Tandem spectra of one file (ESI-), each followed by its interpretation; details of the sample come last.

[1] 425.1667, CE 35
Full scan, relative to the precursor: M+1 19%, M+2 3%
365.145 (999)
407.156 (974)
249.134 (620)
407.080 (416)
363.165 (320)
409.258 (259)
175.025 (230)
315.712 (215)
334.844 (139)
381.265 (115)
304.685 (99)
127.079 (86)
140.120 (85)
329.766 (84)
Precursor loses H2O to 407.156, C2H4O2 to 365.145, C6H8O6 to 249.134. Main product ions: 407.156 C17H27O11-, 365.145 C15H25O10-. Tentative composition C17H29O12-. RT = 36.4 min

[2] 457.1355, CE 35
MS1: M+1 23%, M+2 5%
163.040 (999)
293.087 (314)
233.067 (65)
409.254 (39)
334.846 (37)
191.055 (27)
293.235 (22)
Ranked ion formulas (unconfirmed): C20H25O12-, score 0.84; C21H21N4O8-, score 0.15. Top candidate: [M-H]- of C20H26O12. Assuming C20H25O12-: assigned ions: 293.087 C11H17O9-, 233.067 C9H13O7-, 163.040 C9H7O3-. RT = 36.5 min

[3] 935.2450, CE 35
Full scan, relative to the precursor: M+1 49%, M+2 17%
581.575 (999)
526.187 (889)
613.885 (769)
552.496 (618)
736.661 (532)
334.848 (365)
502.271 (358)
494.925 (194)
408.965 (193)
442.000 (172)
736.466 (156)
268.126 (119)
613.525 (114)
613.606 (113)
Tentative composition C42H47O24-. Much of the strong signal is not assigned to this ion. RT = 37.1 min

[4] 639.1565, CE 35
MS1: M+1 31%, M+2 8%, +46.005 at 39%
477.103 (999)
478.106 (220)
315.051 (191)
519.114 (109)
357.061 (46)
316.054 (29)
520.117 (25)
Precursor loses C6H10O5 to 477.103, C12H20O10 to 315.051. Peaks explained: 519.114 C24H23O13-, 477.103 C22H21O12-, 357.061 C18H13O8-, 315.051 C16H11O7-. [M-H]- of C28H32O17; probably Isorhamnetin-3,7-di-O-glucoside, COc1cc(-c2oc3cc(OC4OC(CO)C(O)C(O)C4O)cc(O)c3c(=O)c2OC2OC(CO)C(O)C(O)C2O)ccc1O or a near isomer. RT = 37.4 min

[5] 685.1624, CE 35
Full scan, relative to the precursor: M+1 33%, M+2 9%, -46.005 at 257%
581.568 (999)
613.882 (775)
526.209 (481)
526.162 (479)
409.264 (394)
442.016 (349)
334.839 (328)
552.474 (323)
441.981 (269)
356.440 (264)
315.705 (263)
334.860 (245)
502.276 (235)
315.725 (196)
Tentative composition C29H33O19-. This scan alone may not settle the call. Much of the strong signal is not assigned to this ion. RT = 37.5 min

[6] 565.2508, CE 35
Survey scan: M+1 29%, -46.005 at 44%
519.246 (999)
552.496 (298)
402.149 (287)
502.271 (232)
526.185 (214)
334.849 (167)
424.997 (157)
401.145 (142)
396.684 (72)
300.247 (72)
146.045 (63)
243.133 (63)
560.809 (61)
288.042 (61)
Precursor loses CH2O2 to 519.246. Fragment formulas: 519.246 C24H39O12-, 401.145 C18H25O10-. Tentative composition C25H41O14-. RT = 38.0 min

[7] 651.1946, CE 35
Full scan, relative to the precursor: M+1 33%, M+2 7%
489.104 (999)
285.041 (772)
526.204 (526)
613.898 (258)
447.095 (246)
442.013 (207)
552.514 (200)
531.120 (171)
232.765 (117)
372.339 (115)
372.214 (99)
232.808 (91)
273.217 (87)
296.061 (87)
Tentative composition C30H35O16-. This scan alone may not settle the call. RT = 38.7 min

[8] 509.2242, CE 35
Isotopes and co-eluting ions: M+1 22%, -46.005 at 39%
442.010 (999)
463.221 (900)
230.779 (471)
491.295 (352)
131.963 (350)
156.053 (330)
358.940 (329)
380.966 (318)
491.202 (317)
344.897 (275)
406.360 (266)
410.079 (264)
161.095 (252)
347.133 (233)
Tentative composition C22H37O13-. Much of the strong signal is not assigned to this ion. RT = 39.3 min

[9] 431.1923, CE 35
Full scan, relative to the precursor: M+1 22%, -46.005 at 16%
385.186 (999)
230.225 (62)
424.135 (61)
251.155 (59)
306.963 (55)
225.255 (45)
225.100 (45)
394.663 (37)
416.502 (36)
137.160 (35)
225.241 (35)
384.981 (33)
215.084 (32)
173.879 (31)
Precursor loses CH2O2 to 385.186. Tentative composition C20H31O10-. RT = 39.8 min

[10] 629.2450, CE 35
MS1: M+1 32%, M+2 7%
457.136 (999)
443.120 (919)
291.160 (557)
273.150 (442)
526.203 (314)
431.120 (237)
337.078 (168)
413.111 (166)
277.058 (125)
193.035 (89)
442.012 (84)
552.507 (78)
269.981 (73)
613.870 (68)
Fragment formulas: 457.136 C20H25O12-, 443.120 C19H23O12-. Tentative composition C29H41O15-. RT = 40.0 min

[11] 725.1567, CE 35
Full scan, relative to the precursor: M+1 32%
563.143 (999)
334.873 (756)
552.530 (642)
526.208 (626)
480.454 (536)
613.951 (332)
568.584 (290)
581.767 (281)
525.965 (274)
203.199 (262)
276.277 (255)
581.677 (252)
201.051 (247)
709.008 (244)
Tentative composition C31H33O20-. This scan alone may not settle the call. Much of the strong signal is not assigned to this ion. RT = 40.1 min

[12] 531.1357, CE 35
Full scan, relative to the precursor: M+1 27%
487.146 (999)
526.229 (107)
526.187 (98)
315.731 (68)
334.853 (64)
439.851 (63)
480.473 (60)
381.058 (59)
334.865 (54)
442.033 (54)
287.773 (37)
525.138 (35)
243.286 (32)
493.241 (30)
Precursor loses CO2 to 487.146. Ranked ion formulas (unconfirmed): C22H27O15-, score 0.21. RT = 40.2 min

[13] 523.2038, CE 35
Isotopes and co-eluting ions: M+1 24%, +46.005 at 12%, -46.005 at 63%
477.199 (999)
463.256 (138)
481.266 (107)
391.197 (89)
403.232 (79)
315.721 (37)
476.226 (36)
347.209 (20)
Precursor loses CH2O2 to 477.199. Tentative composition C22H35O14-. This scan alone may not settle the call. RT = 40.2 min

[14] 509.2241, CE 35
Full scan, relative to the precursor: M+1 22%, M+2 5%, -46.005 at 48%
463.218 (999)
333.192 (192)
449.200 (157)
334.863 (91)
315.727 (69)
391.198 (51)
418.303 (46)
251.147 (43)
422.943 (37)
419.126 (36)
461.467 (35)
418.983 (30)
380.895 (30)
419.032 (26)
Precursor loses CH2O2 to 463.218, C6H8O6 to 333.192. Fragments: 463.218 C21H35O11-, 391.198 C18H31O9-, 333.192 C16H29O7-. Tentative composition C22H37O13-. RT = 40.4 min

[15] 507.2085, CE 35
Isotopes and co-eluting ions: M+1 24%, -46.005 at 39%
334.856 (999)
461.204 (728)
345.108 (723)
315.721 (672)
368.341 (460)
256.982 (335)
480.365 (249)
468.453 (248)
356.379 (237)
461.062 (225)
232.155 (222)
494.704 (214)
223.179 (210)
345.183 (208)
Precursor loses CH2O2 to 461.204. Tentative composition C22H35O13-. This scan alone may not settle the call. Much of the strong signal is not assigned to this ion. RT = 40.5 min

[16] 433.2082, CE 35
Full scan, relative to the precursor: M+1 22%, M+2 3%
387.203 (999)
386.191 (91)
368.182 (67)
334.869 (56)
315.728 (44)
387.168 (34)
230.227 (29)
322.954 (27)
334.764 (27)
Precursor loses CH2O2 to 387.203. Tentative composition C20H33O10-. RT = 40.6 min

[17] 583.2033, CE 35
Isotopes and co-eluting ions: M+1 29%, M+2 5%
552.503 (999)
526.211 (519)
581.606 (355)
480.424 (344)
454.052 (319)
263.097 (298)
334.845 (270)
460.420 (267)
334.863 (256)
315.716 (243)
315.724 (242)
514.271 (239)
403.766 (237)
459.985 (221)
Tentative composition C27H35O14-. Much of the strong signal is not assigned to this ion. RT = 41.1 min

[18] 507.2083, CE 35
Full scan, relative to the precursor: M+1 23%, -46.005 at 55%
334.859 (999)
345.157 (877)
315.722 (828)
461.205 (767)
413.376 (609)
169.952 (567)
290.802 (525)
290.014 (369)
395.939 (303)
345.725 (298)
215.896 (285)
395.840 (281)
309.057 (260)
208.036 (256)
Precursor loses C6H10O5 to 345.157. Main product ions: 461.205 C21H33O11-, 345.157 C16H25O8-. Tentative composition C22H35O13-. Much of the strong signal is not assigned to this ion. RT = 41.4 min

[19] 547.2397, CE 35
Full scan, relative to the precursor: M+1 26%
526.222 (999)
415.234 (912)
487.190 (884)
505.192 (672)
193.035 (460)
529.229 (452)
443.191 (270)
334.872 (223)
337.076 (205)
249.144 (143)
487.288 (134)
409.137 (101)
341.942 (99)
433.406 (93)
Precursor loses H2O to 529.229, C3H6 to 505.192. Peaks explained: 505.192 C22H33O13-, 415.234 C21H35O8-, 193.035 C6H9O7-. Tentative composition C25H39O13-. RT = 41.8 min

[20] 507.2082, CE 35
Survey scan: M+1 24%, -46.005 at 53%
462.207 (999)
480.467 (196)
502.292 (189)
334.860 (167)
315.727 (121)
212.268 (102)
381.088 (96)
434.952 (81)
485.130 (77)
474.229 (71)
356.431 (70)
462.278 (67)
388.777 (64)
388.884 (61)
Tentative composition C22H35O13-. This scan alone may not settle the call. RT = 42.0 min

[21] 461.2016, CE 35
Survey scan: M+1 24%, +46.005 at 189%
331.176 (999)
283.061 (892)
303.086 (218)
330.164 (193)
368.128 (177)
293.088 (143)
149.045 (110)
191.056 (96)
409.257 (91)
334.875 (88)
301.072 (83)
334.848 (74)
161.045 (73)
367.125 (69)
Assigned ions: 331.176 C16H27O7-, 293.088 C11H17O9-. Tentative composition C21H33O11-. Much of the strong signal is not assigned to this ion. RT = 42.1 min

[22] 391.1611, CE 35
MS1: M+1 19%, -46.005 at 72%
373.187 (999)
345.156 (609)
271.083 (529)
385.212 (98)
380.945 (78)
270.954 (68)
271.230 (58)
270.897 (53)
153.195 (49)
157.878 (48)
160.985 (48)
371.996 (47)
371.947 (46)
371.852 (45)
Precursor loses CH2O2 to 345.156. Peaks explained: 345.156 C16H25O8-, 271.083 C12H15O7-. Tentative composition C17H27O10-. RT = 42.3 min

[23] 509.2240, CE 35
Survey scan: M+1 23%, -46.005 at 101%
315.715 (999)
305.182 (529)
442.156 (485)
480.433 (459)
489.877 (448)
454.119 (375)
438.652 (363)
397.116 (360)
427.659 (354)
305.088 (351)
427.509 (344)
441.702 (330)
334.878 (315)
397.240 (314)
Tentative composition C22H37O13-. Much of the strong signal is not assigned to this ion. RT = 42.7 min

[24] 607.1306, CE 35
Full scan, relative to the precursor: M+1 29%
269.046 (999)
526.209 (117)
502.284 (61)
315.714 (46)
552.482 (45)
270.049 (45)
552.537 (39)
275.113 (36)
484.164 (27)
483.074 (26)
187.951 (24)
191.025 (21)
Ion C27H27O16-, likely [M-H]- of C27H28O16; structure open. RT = 43.2 min

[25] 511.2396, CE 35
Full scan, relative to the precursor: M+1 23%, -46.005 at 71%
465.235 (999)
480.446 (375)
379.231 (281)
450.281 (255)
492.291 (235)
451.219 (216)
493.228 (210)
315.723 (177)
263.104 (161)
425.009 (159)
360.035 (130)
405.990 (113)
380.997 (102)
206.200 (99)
Precursor loses H2O to 493.228, CH2O2 to 465.235, C2H4O2 to 451.219. Main product ions: 493.228 C22H37O12-, 465.235 C21H37O11-, 451.219 C20H35O11-. Composition C22H39O13-; not identified further. Much of the strong signal is not assigned to this ion. RT = 43.5 min

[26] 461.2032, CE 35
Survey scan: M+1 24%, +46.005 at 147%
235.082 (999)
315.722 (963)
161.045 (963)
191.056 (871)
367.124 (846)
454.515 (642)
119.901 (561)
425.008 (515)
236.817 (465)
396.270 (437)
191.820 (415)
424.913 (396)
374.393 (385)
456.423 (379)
Assigned ions: 235.082 C9H15O7-, 191.056 C7H11O6-, 161.045 C6H9O5-. Tentative composition C21H33O11-. Much of the strong signal is not assigned to this ion. RT = 43.5 min

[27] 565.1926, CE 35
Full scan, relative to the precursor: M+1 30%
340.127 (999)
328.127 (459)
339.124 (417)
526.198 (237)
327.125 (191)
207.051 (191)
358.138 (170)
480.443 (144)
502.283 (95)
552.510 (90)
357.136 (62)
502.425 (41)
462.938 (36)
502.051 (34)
Main product ions: 339.124 C20H19O5-, 327.125 C19H19O5-, 207.051 C7H11O7-. Tentative composition C27H33O13-. Much of the strong signal is not assigned to this ion. RT = 43.7 min

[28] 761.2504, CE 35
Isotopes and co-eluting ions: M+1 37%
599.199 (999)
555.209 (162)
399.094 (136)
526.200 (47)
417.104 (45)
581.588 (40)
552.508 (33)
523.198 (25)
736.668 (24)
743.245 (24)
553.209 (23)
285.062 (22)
Precursor loses C6H10O5 to 599.199. Main product ions: 599.199 C27H35O15-, 555.209 C26H35O13-, 399.094 C17H19O11-. Tentative composition C33H45O20-. RT = 43.8 min

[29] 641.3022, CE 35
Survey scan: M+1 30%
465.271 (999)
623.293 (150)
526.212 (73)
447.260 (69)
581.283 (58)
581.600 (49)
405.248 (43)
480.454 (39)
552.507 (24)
Precursor loses H2O to 623.293, C6H8O6 to 465.271. Ranked ion formulas (unconfirmed): C28H49O16-, score 0.93. Top candidate: [M-H]- of C28H50O16. RT = 44.0 min

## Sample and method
Listed for the study as a whole: Petroselinum crispum, blank sample
Instrument: LTQ-FT (Thermo Fisher Scientific)
Sample metadata: cultivar: Paramount; organism: Petroselinum crispum; tissue: shoot; treatment: greenhouse grown, 34S labeled
Project: LC-MS analysis of parsley
